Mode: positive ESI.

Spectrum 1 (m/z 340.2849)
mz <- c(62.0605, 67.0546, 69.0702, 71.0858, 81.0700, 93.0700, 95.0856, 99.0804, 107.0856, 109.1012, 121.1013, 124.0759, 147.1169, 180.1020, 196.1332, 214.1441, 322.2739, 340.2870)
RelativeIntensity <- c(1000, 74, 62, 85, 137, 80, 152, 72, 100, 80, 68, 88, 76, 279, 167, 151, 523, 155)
ann <- c("C2H8NO+", "C5H7+", "C5H9+", "C5H11+", "C6H9+", "C7H9+", "C7H11+", "C6H11O+", "C8H11+", "C8H13+", NA, "C7H10NO+", "C11H15+ (C9H23NO3 lost)", "C10H14NO2+ (C10H24O lost)", "C11H18NO2+ (C9H20O lost)", "C11H20NO3+ (C9H18 lost)", "C20H36NO2+ (H2O lost)", "precursor")
ID: C20H38NO3+; most likely C20H37NO3 as [M+H]+. No structure assigned. It comes off at 267 s.

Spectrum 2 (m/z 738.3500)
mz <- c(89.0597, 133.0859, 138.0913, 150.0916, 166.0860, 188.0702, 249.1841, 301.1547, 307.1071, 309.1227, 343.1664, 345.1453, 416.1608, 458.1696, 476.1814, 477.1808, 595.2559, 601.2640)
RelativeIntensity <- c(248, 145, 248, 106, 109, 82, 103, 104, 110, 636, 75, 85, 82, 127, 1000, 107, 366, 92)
ann <- c(NA, NA, "C8H12NO+", "C9H12NO+", "C9H12NO2+", "C11H10NO2+", "C16H25O2+", "C17H21N2O3+", "C18H15N2O3+", "C18H17N2O3+", "C19H23N2O4+", "C18H21N2O5+", "C24H22N3O4+", "C26H24N3O5+", "C26H26N3O6+", "C30H25N2O4+", NA, "C33H37N4O7+ (C8H11NO lost)")
ID: Ion formula probably C41H48N5O8+. It comes off at 268 s.

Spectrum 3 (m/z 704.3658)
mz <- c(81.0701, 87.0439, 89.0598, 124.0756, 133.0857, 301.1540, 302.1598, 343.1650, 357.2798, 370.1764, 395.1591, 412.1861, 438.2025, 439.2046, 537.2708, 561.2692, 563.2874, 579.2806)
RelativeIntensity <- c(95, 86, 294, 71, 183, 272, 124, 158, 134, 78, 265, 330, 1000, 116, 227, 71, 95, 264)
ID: Low-mass fragments fit 124.0756 C7H10NO+, 89.0598 C4H9O2+, 87.0439 C4H7O2+, 81.0701 C6H9+. It comes off at 269 s.

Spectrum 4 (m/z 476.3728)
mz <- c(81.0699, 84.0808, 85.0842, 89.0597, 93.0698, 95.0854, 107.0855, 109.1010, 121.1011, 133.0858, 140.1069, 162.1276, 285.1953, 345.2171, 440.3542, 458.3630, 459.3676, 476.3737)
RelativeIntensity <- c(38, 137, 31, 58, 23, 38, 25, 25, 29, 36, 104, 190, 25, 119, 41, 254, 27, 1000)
ann <- c("C6H9+", "C5H10N+", NA, NA, "C7H9+", "C7H11+", "C8H11+", "C8H13+", NA, NA, "C8H14NO+", "C11H16N+", NA, NA, "C29H46NO2+ (2 H2O lost)", "C29H48NO3+ (H2O lost)", NA, "precursor")
ID: Ion formula C29H50NO4+; adduct and structure open. Class: Steroids and steroid derivatives. A better scan would help confirm this. It comes off at 271 s.

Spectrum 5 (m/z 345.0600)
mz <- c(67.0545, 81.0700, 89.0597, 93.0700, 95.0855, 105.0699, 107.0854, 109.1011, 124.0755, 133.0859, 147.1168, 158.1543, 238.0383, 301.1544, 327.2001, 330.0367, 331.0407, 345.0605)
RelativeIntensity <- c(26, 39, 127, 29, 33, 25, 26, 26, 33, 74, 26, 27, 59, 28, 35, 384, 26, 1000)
ann <- c("C5H7+", NA, NA, NA, NA, NA, NA, NA, NA, NA, NA, NA, NA, NA, NA, "C16H10O8+•", NA, "precursor")
ID: C17H13O8+; most likely C17H12O8 as [M+H]+. No structure assigned. It comes off at 273 s.

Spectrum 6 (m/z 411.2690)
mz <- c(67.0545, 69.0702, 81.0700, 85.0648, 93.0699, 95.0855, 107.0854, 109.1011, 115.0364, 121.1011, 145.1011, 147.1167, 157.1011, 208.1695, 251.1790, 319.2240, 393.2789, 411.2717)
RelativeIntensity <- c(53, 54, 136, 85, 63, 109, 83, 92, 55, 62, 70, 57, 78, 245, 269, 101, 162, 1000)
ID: Low-mass fragments fit 157.1011 C12H13+, 147.1167 C11H15+, 145.1011 C11H13+, 109.1011 C8H13+, 107.0854 C8H11+, 95.0855 C7H11+, 93.0699 C7H9+, 85.0648 C5H9O+, 81.0700 C6H9+, 69.0702 C5H9+, 67.0545 C5H7+. It comes off at 276 s.

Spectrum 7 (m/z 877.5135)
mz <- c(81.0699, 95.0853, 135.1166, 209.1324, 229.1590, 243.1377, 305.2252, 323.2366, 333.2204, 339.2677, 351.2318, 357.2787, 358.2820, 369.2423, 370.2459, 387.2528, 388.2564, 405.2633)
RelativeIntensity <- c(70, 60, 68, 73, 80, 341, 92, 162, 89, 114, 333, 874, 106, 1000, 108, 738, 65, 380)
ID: Low-mass fragments fit 135.1166 C10H15+, 95.0853 C7H11+, 81.0699 C6H9+. It comes off at 279 s.

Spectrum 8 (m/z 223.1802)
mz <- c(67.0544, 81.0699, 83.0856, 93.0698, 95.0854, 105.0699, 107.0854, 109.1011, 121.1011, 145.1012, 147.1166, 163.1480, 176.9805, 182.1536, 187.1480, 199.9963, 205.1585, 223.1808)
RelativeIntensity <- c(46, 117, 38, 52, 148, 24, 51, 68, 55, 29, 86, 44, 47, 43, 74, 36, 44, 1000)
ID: Tentative formulas, best first: C13H23N2O+ 0.31. Low-mass fragments fit 163.1480 C12H19+, 147.1166 C11H15+, 109.1011 C8H13+, 107.0854 C8H11+, 105.0699 C8H9+, 95.0854 C7H11+, 93.0698 C7H9+, 83.0856 C6H11+, 81.0699 C6H9+, 67.0544 C5H7+. It comes off at 281 s.

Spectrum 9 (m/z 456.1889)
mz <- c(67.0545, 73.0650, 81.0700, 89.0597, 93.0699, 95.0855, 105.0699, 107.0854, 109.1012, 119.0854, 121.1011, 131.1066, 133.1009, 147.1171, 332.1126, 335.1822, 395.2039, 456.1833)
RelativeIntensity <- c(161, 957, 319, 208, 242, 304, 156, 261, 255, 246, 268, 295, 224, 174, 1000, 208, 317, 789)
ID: Tentative formulas, best first: C20H31N3O7P+ 0.16. Low-mass fragments fit 147.1171 C11H15+, 133.1009 C10H13+, 131.1066 C7H15O2+, 119.0854 C9H11+, 109.1012 C8H13+, 107.0854 C8H11+, 105.0699 C8H9+, 95.0855 C7H11+, 93.0699 C7H9+, 89.0597 C4H9O2+, 81.0700 C6H9+, 73.0650 C4H9O+, 67.0545 C5H7+. It comes off at 292 s.

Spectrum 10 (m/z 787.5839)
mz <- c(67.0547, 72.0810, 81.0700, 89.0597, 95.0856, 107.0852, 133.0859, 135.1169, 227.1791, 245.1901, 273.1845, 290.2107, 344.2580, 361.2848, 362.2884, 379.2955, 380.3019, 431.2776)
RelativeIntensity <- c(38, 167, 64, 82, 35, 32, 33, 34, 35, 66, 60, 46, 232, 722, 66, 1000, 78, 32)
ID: Low-mass fragments fit 89.0597 C4H9O2+, 81.0700 C6H9+, 72.0810 C4H10N+. It comes off at 297 s.

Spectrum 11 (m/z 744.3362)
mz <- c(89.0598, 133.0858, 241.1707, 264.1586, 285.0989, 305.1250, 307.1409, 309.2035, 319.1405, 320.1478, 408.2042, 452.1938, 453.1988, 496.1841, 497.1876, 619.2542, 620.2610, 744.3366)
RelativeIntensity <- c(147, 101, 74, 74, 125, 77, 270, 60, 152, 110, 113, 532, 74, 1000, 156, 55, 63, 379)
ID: Low-mass fragments fit 133.0858 C6H13O3+, 89.0598 C4H9O2+. It comes off at 298 s.

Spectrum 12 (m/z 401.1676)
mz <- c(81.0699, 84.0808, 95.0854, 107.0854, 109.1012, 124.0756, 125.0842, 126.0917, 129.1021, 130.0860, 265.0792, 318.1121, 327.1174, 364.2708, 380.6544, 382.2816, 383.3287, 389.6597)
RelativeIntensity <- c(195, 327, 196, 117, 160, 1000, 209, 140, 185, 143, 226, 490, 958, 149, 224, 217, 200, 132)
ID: Low-mass fragments fit 126.0917 C7H12NO+, 124.0756 C7H10NO+, 109.1012 C8H13+, 107.0854 C8H11+, 95.0854 C7H11+, 84.0808 C5H10N+, 81.0699 C6H9+. It comes off at 299 s.

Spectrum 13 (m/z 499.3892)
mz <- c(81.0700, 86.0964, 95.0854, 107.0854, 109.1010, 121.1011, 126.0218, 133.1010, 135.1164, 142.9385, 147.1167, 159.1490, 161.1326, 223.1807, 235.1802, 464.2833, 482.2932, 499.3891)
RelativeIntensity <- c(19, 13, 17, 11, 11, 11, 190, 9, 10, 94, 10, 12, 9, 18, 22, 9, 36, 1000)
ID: Low-mass fragments fit 159.1490 C8H19N2O+, 147.1167 C11H15+, 135.1164 C10H15+, 109.1010 C8H13+, 107.0854 C8H11+, 95.0854 C7H11+, 86.0964 C5H12N+, 81.0700 C6H9+. It comes off at 302 s.

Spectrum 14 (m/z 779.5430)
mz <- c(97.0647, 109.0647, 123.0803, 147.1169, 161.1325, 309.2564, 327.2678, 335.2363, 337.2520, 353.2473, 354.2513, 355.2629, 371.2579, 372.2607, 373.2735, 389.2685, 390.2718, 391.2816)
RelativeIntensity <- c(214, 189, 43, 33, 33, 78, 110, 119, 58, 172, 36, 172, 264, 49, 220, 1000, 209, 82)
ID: Low-mass fragments fit 109.0647 C7H9O+, 97.0647 C6H9O+. It comes off at 315 s.

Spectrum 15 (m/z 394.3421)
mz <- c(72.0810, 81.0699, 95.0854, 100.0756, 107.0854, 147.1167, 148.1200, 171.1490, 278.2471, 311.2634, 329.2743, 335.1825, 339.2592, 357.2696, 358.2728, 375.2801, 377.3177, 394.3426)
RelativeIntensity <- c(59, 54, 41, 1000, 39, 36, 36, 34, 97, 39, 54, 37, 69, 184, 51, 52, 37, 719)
ann <- c("C4H10N+", "C6H9+", "C7H11+", "C5H10NO+", NA, NA, NA, NA, "C18H32NO+ (C5H12N2O lost)", NA, NA, NA, NA, NA, NA, NA, NA, "precursor")
ID: C23H44N3O2+; most likely C23H43N3O2 as [M+H]+. No structure assigned. It comes off at 316 s.
Possible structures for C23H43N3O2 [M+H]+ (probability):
- CCCCCC=CCC=CCCCC(=O)NCCCCNCCCNC(C)=O (in silico), p=0.14
- other, p=0.86

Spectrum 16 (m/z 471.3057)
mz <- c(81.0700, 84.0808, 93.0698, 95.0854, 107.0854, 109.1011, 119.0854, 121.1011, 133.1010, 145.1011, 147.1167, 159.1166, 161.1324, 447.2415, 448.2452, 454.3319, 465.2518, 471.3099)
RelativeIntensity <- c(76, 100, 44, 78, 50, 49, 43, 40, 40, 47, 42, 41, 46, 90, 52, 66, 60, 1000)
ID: Low-mass fragments fit 161.1324 C12H17+, 159.1166 C12H15+, 147.1167 C11H15+, 145.1011 C11H13+, 133.1010 C10H13+, 119.0854 C9H11+, 109.1011 C8H13+, 107.0854 C8H11+, 95.0854 C7H11+, 93.0698 C7H9+, 84.0808 C5H10N+, 81.0700 C6H9+. It comes off at 317 s.

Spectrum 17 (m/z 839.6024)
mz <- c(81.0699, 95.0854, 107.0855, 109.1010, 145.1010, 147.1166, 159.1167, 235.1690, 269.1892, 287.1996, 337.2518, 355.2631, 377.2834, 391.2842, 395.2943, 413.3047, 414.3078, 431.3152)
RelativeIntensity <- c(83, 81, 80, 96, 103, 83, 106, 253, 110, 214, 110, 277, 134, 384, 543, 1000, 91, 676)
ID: Low-mass fragments fit 159.1167 C12H15+, 147.1166 C11H15+, 145.1010 C11H13+, 109.1010 C8H13+, 107.0855 C8H11+, 95.0854 C7H11+, 81.0699 C6H9+. It comes off at 317 s.

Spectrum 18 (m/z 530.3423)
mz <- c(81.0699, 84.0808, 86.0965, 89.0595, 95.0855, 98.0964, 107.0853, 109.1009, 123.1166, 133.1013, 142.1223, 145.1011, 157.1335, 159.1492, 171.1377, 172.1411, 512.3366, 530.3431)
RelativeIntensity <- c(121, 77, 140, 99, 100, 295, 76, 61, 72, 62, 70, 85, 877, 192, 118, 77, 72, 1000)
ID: Ion formula probably C29H49NNaO6+. Another ion of the same compound would help confirm this. It comes off at 318 s.

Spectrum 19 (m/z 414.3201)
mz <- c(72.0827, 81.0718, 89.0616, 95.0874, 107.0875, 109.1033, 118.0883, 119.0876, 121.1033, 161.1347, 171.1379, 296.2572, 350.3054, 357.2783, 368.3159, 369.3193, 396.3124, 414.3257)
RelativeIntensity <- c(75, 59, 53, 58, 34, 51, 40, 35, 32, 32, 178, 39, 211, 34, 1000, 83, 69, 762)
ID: Tentative formulas, best first: C23H44NO5+ 0.95. If right, neutral C23H43NO5, [M+H]+. Under C23H44NO5+: assigned ions: 396.3124 C23H42NO4+, 368.3159 C22H42NO3+, 350.3054 C22H40NO2+, 171.1379 C10H19O2+. Neutral losses: CH2O2 to 368.3159, CH2O2 + H2O to 350.3054. It comes off at 319 s.

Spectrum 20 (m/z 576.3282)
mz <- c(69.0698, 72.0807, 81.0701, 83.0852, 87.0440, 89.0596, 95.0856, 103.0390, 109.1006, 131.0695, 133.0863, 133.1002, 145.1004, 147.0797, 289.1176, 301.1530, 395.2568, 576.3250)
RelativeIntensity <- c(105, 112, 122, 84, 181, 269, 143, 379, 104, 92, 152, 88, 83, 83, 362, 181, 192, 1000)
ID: Tentative formulas, best first: C26H52NNaO9P+ 0.10; C30H46N3O8+ 0.08. Low-mass fragments fit 145.1004 C11H13+, 133.0863 C6H13O3+, 109.1006 C8H13+, 103.0390 C4H7O3+, 95.0856 C7H11+, 89.0596 C4H9O2+, 87.0440 C4H7O2+, 83.0852 C6H11+, 81.0701 C6H9+, 72.0807 C4H10N+, 69.0698 C5H9+. It comes off at 323 s.

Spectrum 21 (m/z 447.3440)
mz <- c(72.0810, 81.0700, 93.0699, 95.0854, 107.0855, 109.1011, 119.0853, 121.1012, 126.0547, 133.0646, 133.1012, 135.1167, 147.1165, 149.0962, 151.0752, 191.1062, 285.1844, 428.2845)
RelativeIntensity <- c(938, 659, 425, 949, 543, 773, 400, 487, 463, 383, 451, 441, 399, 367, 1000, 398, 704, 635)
ann <- c(NA, "C6H9+", "C7H9+", "C7H11+", "C8H11+", "C8H13+", "C9H11+", NA, NA, "C9H9O+", "C10H13+", "C10H15+", "C11H15+", "C10H13O+", "C9H11O2+", "C12H15O2+", NA, NA)
ID: Ion formula probably C28H47O4+. A better scan would help confirm this. It comes off at 325 s.

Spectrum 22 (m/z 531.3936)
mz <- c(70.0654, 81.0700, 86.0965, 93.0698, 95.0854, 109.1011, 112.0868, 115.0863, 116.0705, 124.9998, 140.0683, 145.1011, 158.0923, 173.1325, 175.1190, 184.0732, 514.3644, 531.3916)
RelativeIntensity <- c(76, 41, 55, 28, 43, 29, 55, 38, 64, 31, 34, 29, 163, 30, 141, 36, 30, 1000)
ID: Tentative formulas, best first: C27H55N4O4S+ 0.29. Low-mass fragments fit 173.1325 C13H17+, 145.1011 C11H13+, 116.0705 C5H10NO2+, 115.0863 C5H11N2O+, 112.0868 C5H10N3+, 109.1011 C8H13+, 95.0854 C7H11+, 93.0698 C7H9+, 86.0965 C5H12N+, 81.0700 C6H9+, 70.0654 C4H8N+. It comes off at 325 s.

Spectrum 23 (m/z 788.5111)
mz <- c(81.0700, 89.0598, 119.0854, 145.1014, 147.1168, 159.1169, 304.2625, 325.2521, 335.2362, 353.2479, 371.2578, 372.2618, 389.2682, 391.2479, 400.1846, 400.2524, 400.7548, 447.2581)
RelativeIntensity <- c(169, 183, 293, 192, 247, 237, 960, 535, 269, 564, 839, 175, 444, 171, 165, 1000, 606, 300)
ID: Low-mass fragments fit 159.1169 C12H15+, 147.1168 C11H15+, 145.1014 C11H13+, 119.0854 C9H11+, 89.0598 C4H9O2+, 81.0700 C6H9+. It comes off at 330 s.

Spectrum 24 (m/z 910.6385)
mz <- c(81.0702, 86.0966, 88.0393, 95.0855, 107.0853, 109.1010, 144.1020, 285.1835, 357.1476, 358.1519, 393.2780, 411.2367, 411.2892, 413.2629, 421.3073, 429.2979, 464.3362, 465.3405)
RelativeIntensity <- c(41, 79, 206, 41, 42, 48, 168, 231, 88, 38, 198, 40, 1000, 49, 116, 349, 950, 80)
ann <- c("C6H9+", "C5H12N+", "C3H6NO2+", "C7H11+", "C8H11+", "C8H13+", "C7H14NO2+", "C19H25O2+", "C24H21O3+", NA, "C27H37O2+", NA, "C27H39O3+", NA, NA, "C27H41O4+", "C27H46NO5+", NA)
ID: Ion formula probably C54H88NO10+. Another ion of the same compound would help confirm this. It comes off at 334 s.

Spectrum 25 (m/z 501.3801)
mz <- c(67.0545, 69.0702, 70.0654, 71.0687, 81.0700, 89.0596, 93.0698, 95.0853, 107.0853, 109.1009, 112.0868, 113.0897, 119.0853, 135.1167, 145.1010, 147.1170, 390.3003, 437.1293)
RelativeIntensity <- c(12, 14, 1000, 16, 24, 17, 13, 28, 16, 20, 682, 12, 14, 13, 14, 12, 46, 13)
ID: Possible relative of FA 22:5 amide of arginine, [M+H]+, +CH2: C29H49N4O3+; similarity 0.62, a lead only. Tentative formulas, best first: C29H49N4O3+ 0.37. Low-mass fragments fit 112.0868 C5H10N3+, 70.0654 C4H8N+. It comes off at 337 s.

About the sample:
Organism or sample type: Homo sapiens
Acquired on: Q Exactive
Study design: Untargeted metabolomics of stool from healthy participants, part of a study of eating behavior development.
Sample metadata: method: C18 RP-UHPLC, Q Exactive, positive mode; clinical group: healthy; extract: ethanol-water (9:1); material: stool
Study: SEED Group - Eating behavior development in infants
